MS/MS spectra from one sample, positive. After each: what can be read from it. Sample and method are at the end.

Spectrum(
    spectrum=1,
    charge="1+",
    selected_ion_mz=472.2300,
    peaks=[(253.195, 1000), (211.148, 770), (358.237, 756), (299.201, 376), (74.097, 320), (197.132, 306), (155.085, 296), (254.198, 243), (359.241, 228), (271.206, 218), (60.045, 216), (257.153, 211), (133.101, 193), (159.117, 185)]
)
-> Low-mass fragments fit 155.085 C12H11+. Retention 375 s.

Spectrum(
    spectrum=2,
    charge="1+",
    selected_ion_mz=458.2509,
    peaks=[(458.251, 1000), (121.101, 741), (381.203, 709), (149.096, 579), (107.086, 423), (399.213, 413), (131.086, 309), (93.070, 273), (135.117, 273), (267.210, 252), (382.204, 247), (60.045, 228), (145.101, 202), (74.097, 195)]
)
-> Ion formula probably C24H37NNaO6+. This ion alone may not settle the call. Retention 378 s.

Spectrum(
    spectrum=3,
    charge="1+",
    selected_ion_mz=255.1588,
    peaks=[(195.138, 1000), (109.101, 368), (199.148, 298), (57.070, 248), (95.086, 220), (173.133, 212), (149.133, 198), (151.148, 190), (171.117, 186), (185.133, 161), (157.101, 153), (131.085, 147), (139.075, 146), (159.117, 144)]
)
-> Neutral losses: C2H4O2 to 195.138, C6H10O4 to 109.101. C14H23O4+; most likely C14H22O4 as [M+H]+. No structure assigned. Retention 376 s.

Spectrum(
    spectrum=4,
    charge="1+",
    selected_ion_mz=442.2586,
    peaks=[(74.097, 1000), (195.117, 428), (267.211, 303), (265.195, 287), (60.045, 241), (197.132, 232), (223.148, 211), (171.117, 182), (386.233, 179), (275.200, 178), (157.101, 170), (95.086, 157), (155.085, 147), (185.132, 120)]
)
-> Ion formula probably C26H36NO5+. Retention 372 s.

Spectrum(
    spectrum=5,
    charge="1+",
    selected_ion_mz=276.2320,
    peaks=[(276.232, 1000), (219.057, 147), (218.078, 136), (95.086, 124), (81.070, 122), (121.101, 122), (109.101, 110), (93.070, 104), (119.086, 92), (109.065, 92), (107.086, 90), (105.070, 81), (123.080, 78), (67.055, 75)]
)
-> Low-mass fragments fit 119.086 C9H11+, 109.101 C8H13+, 95.086 C7H11+. Retention 373 s.

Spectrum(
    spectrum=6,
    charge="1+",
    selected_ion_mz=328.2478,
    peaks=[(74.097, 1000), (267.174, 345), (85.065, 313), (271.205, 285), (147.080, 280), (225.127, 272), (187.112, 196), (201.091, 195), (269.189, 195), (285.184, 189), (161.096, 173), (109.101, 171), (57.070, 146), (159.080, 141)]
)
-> Ion formula probably C18H34NO4+. Retention 375 s.

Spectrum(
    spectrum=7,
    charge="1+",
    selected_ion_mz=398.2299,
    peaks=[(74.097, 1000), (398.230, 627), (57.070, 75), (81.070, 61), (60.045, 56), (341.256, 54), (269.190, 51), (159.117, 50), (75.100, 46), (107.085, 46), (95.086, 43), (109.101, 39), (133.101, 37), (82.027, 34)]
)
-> C22H33NNaO4+; most likely C22H33NO4 as [M+Na]+. No structure assigned. Retention 370 s.
Chance of each structure for C22H33NO4 [M+Na]+: CC1(C(=O)O)CCCC2(C)C1CCC1(C)C3=C(CCC12)CN(CCO)C3=O (in silico), p=5% | C=C1C2CCC3(C(O)CC4C5(C)CCCC4(C4OCCN4C5O)C3C2)C1O, p=5% | not listed, p=90%

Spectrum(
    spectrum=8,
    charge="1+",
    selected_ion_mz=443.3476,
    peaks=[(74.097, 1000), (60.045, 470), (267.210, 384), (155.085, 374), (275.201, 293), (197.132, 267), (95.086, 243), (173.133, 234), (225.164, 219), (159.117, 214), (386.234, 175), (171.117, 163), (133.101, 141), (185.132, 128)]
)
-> Ion formula probably C24H47N2O5+. This ion alone may not settle the call. Retention 374 s.

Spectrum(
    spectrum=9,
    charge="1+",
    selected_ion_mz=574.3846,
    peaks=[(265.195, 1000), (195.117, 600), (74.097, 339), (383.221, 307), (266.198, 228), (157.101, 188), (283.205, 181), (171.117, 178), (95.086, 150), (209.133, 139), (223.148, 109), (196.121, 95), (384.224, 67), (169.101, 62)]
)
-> Ion formula probably C28H58NNaO7P+. The call may need more than this one scan. Retention 376 s.
Chance of each structure for C28H58NO7P [M+Na]+: CC(C)CCCCCCCCCCCCCC(C)CC(=O)OCC(O)COP(=O)([O-])OCC[N+](C)(C)C, p=13% | CCCCCCCCCCCCCCCCOC(C)(C)C(COP(=O)([O-])OCC[N+](C)(C)C)OC(C)=O, p=5% | not listed, p=82%

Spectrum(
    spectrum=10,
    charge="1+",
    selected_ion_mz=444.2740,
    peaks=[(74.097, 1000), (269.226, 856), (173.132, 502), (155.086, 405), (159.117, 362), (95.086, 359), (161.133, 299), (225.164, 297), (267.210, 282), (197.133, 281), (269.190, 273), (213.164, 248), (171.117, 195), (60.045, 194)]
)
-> Ion formula probably C26H38NO5+. Retention 378 s.

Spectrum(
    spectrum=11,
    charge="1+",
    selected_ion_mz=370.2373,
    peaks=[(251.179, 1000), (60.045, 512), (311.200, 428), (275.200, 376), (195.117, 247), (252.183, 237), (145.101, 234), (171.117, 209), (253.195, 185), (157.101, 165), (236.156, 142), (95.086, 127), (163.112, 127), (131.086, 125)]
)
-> Ion formula probably C23H32NO3+. Retention 374 s.

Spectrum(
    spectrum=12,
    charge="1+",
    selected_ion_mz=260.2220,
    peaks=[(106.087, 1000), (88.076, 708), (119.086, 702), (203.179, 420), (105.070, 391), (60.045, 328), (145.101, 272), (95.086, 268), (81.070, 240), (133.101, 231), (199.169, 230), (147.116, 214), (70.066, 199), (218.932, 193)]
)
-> Likely N,N-bis(2-hydroxyethyl)decanamide, CCCCCCCCCC(=O)N(CCO)CCO (C14H29NO3, [M+H]+). Likely class: Fatty Acyls. A better scan would help confirm this. Retention 371 s.
Chance of each structure for C14H29NO3 [M+H]+: N,N-bis(2-hydroxyethyl)decanamide, CCCCCCCCCC(=O)N(CCO)CCO, p=71% | not listed, p=29%

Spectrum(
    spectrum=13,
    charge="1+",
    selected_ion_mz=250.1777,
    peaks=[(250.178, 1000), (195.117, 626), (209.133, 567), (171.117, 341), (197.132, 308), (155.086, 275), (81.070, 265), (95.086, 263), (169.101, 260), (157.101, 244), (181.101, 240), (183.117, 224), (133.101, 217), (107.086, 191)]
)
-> Ion formula C13H25NNaO2+; adduct and structure open. This ion alone may not settle the call. Some main peaks are unassigned, so the spectrum may be mixed. Retention 371 s.

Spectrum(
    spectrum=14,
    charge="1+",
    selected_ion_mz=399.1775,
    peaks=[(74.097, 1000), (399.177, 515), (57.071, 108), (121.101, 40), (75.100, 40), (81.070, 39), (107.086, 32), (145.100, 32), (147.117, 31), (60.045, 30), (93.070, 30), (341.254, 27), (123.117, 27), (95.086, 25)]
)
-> Ion formula probably C21H28NaO6+. A better scan would help confirm this. Some main peaks are unassigned, so the spectrum may be mixed. Retention 376 s.

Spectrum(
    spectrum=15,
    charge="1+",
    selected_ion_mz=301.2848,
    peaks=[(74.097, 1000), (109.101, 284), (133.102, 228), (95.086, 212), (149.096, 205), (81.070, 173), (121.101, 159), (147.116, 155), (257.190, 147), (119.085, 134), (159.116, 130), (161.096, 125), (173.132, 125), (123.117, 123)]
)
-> Ion formula probably C17H37N2O2+. A better scan would help confirm this. Retention 371 s.

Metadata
Source given for the study: environmental samples
Acquired on: Q Exactive HF
Preparation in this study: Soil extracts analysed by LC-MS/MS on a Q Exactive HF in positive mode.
Method: positive mode LC-MS/MS, Q Exactive HF
Setting: forest
Material: forest soil
Dataset: Tuebingen Forest Soil Meta-Metabolome
Accession: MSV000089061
